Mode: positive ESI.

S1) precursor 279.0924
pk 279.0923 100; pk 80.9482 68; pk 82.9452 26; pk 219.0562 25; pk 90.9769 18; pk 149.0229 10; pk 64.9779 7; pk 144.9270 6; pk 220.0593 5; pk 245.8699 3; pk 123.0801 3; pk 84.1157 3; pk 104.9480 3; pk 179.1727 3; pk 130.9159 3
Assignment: Tentative composition C18H16OP+. A better scan would help confirm this. Some main peaks are unassigned, so the spectrum may be mixed. RT 218 s.

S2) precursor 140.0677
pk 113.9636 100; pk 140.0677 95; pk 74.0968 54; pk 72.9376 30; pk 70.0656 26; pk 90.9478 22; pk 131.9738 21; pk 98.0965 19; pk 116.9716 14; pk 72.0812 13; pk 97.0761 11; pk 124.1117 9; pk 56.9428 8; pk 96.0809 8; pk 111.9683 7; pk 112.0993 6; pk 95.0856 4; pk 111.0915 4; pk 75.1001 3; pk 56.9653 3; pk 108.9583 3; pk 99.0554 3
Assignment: Small ions: 72.0812 C4H10N+, 70.0656 C4H8N+. Possible markers: 70.0656 (proline immonium). RT 218 s.

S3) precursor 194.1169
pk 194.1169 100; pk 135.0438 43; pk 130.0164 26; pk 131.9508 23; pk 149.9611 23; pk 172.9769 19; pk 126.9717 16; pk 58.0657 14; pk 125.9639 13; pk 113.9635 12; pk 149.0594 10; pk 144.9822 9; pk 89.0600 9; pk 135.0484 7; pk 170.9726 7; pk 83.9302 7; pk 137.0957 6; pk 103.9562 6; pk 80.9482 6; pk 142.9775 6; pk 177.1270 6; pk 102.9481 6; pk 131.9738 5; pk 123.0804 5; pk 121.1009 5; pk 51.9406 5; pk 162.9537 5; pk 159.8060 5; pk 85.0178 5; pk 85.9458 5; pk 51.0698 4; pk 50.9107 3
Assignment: Composition C11H16NO2+; not identified further. A better scan would help confirm this. RT 219 s.

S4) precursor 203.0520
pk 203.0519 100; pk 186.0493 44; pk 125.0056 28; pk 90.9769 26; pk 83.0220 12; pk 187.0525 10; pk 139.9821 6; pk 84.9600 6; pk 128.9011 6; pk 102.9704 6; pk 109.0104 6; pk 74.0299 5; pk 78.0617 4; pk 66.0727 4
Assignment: [M+H]+ of C12H10OS, probably Diphenylsulfoxide, [O-][S+](c1ccccc1)c1ccccc1. Likely class: Benzene and substituted derivatives. RT 222 s.
Fragment ions: 203.0519: precursor; 186.0493: C12H10S+•; 125.0056: C6H5OS+ (piece *[S+]([O-])c1ccccc1); 109.0104: C6H5S+ loss of C6H6O
Structure candidates for C12H10OS [M+H]+, most likely first: Diphenylsulfoxide, [O-][S+](c1ccccc1)c1ccccc1, p=0.84; something else, p=0.16

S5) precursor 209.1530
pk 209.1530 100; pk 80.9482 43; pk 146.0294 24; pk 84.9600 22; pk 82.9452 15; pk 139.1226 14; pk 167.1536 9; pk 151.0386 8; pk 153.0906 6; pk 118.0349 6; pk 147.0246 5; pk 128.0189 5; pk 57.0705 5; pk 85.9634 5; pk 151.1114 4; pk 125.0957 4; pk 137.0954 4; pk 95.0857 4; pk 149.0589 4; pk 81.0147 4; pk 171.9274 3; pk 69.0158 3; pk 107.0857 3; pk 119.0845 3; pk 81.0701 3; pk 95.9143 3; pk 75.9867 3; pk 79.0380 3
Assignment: Composition C13H21O2+; not identified further. A better scan would help confirm this. Some main peaks are unassigned, so the spectrum may be mixed. RT 223 s.

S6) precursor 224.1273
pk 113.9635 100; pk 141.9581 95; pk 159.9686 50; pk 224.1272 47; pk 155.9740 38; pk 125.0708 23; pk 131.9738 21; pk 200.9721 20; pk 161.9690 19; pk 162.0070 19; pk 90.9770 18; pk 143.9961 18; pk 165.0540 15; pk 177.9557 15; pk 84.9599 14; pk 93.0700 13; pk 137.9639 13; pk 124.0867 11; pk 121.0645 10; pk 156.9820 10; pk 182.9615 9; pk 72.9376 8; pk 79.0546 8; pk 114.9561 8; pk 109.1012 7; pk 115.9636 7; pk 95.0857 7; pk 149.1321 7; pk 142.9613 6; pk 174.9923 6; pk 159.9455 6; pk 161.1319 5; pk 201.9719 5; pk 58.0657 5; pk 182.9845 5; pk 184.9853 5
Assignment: Tentative composition C12H18NO3+. The call may need more than this one scan. Some main peaks are unassigned, so the spectrum may be mixed. RT 224 s.

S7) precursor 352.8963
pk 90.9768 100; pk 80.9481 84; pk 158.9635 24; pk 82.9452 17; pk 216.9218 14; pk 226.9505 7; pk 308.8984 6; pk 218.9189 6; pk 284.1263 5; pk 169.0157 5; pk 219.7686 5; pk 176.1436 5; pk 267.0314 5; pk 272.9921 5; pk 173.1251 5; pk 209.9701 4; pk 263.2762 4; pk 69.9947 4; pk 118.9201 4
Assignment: Reads as inorganic or metal-containing ion. RT 225 s.

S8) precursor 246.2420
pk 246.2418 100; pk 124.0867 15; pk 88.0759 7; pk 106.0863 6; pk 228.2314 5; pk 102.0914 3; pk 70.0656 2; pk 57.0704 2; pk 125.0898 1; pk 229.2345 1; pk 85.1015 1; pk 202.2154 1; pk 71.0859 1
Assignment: Composition C14H32NO2+; not identified further. Likely class: Fatty Acyls. RT 225 s.
Fragment ions: 246.2418: precursor; 228.2314: C14H30NO+ loss of H2O; 85.1015: C6H13+ loss of C8H19NO2; 57.0704: C4H9+ loss of C10H23NO2

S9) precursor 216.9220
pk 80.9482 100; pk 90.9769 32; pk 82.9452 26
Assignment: Likely salt cluster ion: C2O2ClF3Na3+. RT 227 s.

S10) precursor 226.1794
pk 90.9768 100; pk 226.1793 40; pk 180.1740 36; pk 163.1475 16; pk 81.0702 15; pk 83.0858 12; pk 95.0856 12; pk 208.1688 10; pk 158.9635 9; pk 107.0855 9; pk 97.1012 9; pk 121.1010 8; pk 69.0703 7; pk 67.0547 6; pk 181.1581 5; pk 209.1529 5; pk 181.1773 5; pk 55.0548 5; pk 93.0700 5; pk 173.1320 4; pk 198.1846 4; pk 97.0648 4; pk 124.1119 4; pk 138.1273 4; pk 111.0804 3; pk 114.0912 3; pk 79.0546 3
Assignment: Tentative composition C13H24NO2+. RT 228 s.

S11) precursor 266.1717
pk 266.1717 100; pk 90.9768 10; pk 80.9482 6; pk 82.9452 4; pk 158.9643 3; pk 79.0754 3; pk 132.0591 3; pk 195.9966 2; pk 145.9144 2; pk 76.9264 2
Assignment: Composition C13H25NNaO3+; not identified further. Another ion of the same compound would help confirm this. RT 228 s.

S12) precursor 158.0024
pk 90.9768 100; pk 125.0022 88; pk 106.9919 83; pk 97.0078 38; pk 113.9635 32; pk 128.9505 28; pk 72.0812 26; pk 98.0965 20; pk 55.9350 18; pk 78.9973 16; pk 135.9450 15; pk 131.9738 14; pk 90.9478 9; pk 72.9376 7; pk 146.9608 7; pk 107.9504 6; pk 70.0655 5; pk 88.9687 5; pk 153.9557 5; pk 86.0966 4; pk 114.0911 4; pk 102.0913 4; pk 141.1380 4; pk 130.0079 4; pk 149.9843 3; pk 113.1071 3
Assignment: Unknown. RT 229 s.

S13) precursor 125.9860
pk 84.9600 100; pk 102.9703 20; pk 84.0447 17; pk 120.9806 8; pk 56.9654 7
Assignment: Likely calcium adduct ion: CaC3H4NO2+. RT 229 s.

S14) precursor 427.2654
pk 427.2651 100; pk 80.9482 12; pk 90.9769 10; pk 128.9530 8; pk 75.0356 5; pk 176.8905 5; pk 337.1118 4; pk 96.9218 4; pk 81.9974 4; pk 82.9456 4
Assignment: Tentative composition C21H40NaO7+. Another ion of the same compound would help confirm this. RT 231 s.

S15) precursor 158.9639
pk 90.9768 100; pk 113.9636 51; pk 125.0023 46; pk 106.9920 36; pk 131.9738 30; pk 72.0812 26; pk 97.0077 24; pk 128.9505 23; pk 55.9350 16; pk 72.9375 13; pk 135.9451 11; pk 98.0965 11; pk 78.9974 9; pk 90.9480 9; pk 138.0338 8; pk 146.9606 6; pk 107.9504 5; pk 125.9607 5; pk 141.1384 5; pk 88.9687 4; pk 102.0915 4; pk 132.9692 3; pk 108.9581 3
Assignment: Reads as inorganic or metal-containing ion. A better scan would help confirm this. RT 231 s.

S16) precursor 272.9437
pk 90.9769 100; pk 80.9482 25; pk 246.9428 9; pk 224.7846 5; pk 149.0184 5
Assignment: Reads as inorganic or metal-containing ion. RT 232 s.

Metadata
Species: Homo sapiens
MS platform: Q Exactive
Material: blood plasma
Dataset: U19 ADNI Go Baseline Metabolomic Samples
